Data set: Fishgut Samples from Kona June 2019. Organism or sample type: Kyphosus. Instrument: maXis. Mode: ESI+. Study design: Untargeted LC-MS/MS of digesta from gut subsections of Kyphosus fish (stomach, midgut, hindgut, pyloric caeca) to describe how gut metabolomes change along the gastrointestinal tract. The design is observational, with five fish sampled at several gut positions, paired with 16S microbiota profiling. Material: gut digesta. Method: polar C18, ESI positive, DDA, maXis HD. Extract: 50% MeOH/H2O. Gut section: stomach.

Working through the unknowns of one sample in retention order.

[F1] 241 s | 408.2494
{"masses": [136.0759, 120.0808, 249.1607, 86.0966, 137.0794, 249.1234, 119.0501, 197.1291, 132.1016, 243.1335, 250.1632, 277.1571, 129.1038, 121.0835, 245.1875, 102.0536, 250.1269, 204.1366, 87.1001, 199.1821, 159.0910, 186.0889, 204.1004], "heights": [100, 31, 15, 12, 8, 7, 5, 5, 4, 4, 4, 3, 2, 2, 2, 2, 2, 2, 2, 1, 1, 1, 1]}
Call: Main product ions: 249.1607 C14H21N2O2+, 136.0759 C8H10NO+, 120.0808 C8H10N+, 86.0966 C5H12N+. [M+H]+ of C21H33N3O5; a weak lead is Neurotensin 11-13, CCC(C)C(NC(=O)C(N)Cc1ccc(O)cc1)C(=O)NC(CC(C)C)C(=O)O or something close to it. Confidence 0.52.
Candidates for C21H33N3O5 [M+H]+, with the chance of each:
  0.07 Tyr-Leu-Leu, CC(C)CC(NC(=O)C(CC(C)C)NC(=O)C(N)Cc1ccc(O)cc1)C(=O)O
  0.04 Neurotensin 11-13, CCC(C)C(NC(=O)C(N)Cc1ccc(O)cc1)C(=O)NC(CC(C)C)C(=O)O
  0.89 not listed

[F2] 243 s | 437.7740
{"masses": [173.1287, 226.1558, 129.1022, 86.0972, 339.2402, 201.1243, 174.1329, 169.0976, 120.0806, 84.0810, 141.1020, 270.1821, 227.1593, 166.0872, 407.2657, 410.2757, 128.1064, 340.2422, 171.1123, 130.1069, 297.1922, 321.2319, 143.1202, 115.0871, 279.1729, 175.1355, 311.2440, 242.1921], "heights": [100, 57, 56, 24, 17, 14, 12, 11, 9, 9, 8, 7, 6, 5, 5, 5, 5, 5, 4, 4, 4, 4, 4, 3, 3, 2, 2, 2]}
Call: Low-mass fragments fit 169.0976 C8H13N2O2+, 166.0872 C9H12NO2+, 120.0806 C8H10N+, 86.0972 C5H12N+, 84.0810 C5H10N+.

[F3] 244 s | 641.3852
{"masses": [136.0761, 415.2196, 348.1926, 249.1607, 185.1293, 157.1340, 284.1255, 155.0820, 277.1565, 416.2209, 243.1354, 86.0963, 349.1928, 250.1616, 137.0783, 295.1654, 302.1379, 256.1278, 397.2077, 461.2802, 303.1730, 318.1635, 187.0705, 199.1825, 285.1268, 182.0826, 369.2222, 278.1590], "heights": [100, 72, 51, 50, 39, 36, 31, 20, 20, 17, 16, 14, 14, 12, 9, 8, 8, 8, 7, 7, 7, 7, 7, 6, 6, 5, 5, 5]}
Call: Low-mass fragments fit 157.1340 C8H17N2O+, 155.0820 C7H11N2O2+, 136.0761 C8H10NO+, 86.0963 C5H12N+.

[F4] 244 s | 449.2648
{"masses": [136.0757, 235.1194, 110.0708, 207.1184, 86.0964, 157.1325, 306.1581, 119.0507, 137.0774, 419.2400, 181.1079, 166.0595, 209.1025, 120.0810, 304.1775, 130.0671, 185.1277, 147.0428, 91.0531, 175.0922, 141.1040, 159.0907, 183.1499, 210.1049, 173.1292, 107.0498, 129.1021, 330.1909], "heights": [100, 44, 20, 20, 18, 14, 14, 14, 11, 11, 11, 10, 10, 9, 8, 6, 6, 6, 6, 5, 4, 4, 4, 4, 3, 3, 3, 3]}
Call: Low-mass fragments fit 120.0810 C8H10N+, 110.0708 C5H8N3+, 86.0964 C5H12N+.

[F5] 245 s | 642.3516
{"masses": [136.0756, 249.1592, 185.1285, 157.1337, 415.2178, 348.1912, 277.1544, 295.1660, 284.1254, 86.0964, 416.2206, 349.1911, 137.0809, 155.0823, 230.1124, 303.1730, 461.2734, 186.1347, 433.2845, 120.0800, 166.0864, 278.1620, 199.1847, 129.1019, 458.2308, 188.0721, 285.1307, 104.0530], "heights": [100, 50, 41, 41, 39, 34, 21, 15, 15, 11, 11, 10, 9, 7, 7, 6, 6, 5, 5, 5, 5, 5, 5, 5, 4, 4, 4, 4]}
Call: Best ion formula, uncertain: C33H48N5O8+. Confidence 0.80.

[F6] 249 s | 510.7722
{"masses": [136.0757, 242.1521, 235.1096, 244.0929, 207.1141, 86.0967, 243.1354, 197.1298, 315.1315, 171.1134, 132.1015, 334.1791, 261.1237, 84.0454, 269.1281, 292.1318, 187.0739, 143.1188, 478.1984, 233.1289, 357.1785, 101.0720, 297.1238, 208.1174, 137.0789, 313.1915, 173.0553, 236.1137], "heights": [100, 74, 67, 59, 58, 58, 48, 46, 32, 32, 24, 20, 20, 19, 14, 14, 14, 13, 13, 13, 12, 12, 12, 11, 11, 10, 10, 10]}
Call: Low-mass fragments fit 173.0553 C6H9N2O4+, 171.1134 C8H15N2O2+, 143.1188 C7H15N2O+, 86.0967 C5H12N+.

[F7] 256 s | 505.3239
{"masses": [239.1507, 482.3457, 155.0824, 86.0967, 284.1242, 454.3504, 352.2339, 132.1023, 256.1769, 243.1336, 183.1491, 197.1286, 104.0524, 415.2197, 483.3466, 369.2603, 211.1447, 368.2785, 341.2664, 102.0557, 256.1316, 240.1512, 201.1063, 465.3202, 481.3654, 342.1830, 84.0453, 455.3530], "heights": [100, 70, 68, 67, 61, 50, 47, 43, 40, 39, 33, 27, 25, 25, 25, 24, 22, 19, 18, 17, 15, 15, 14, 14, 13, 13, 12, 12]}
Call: Low-mass fragments fit 132.1023 C6H14NO2+, 102.0557 C4H8NO2+, 86.0967 C5H12N+, 84.0453 C4H6NO+.

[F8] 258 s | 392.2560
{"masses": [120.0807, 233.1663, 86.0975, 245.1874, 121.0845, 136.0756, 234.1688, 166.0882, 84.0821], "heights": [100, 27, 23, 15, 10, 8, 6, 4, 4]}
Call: [M+H]+ of C21H33N3O4; a weak lead is Phe-Leu-Ile, CCC(C)C(NC(=O)C(CC(C)C)NC(=O)C(N)Cc1ccccc1)C(=O)O or something close to it. Confidence 0.52.

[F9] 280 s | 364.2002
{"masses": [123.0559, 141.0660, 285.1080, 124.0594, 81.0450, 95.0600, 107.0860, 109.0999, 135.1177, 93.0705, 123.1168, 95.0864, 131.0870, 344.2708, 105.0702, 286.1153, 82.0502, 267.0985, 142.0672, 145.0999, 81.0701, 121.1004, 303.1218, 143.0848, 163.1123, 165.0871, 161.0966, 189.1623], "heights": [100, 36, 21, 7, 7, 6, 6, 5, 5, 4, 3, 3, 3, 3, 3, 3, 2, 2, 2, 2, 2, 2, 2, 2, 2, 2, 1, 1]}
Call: Low-mass fragments fit 141.0660 C6H9N2O2+, 123.0559 C6H7N2O+, 107.0860 C8H11+, 95.0600 C5H7N2+, 81.0450 C4H5N2+.

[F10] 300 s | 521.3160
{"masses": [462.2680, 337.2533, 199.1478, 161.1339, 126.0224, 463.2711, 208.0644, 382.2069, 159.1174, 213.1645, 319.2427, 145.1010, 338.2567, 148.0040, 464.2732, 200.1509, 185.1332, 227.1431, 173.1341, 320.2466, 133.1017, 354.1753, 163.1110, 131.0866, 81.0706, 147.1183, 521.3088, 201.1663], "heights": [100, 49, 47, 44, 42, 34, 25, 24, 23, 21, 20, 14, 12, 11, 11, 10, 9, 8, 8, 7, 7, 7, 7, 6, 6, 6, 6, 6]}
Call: Low-mass fragments fit 159.1174 C12H15+, 145.1010 C11H13+, 133.1017 C10H13+, 81.0706 C6H9+.

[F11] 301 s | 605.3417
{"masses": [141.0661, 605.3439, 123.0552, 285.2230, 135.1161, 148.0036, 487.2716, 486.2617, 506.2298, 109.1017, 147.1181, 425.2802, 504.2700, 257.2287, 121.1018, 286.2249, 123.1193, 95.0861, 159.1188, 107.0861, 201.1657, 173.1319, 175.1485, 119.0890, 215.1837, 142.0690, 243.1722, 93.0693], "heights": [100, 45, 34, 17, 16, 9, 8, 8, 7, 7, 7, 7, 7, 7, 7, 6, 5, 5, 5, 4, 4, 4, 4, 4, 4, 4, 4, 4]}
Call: Low-mass fragments fit 141.0661 C6H9N2O2+, 121.1018 C9H13+, 109.1017 C8H13+, 95.0861 C7H11+.

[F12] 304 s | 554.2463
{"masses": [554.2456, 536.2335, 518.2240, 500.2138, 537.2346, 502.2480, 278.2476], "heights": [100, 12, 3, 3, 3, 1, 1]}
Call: Neutral losses: 2 H2O to 518.2240, 3 H2O to 500.2138. Candidate ion formulas, none certain: C23H40NO14+ 0.84. The first would be C23H39NO14 as [M+H]+. Under C23H40NO14+: fragments: 536.2335 C23H38NO13+, 518.2240 C23H36NO12+.

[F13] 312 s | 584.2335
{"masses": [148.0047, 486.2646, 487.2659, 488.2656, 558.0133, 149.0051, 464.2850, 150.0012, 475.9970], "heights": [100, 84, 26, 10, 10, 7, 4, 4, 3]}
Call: Best ion formula, uncertain: C26H43NNaO8S2+. Confidence 0.72.

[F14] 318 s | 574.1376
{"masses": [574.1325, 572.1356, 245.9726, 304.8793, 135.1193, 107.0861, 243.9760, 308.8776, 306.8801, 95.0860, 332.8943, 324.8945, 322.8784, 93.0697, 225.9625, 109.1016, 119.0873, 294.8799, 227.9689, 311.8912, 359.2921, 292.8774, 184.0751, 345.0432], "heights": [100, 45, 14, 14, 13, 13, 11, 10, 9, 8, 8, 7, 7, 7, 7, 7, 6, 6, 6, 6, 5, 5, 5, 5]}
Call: Low-mass fragments fit 109.1016 C8H13+, 107.0861 C8H11+, 95.0860 C7H11+, 93.0697 C7H9+.

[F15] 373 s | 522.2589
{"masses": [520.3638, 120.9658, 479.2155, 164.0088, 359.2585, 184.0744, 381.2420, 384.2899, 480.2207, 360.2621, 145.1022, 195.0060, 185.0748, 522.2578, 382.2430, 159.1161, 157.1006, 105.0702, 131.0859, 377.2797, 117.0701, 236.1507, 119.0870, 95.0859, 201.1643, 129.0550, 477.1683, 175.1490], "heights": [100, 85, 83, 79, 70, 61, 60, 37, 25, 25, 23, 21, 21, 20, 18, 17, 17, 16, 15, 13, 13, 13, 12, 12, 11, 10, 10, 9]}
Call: Fragments: 479.2155 C23H37NaO7P+, 384.2899 C23H39NNaO2+, 359.2585 C23H35O3+, 164.0088 C2H8NNaO4P+. Composition C25H42NNaO7P+; not identified further. Confidence 0.98.

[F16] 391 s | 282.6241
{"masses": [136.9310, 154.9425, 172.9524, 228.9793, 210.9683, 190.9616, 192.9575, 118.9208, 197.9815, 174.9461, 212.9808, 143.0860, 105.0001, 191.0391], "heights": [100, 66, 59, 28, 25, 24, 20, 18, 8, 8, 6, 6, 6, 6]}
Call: Likely inorganic or metal-containing ion. Confidence 0.80.

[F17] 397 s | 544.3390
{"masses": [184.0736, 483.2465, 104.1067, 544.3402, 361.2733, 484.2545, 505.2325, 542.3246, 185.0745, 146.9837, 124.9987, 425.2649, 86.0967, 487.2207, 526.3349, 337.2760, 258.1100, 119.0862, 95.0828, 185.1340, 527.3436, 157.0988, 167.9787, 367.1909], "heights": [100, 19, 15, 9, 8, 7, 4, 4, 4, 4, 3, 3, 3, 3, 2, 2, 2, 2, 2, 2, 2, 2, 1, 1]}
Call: Main product ions: 361.2733 C23H37O3+, 184.0736 C5H15NO4P+, 104.1067 C5H14NO+. Probably LPC 20:4, C28H50NO7P, as [M+H]+. Confidence 0.72.

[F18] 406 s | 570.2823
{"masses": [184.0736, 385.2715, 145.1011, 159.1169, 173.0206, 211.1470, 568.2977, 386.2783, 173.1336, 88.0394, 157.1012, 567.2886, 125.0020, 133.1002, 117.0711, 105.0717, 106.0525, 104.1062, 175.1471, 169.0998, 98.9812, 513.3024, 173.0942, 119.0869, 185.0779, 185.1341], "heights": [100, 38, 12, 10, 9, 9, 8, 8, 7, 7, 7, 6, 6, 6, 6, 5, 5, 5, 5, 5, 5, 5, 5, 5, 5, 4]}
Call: Probably LPS 22:6, C28H44NO9P, as [M+H]+. Confidence 0.78.

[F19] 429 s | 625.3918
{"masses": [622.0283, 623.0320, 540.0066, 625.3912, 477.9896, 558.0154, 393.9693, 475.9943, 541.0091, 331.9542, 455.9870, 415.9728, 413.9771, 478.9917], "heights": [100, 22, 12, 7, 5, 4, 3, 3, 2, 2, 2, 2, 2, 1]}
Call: Best ion formula, uncertain: C34H57O10+. The call may need more than this one scan. Much of the strong signal is not assigned to this ion.
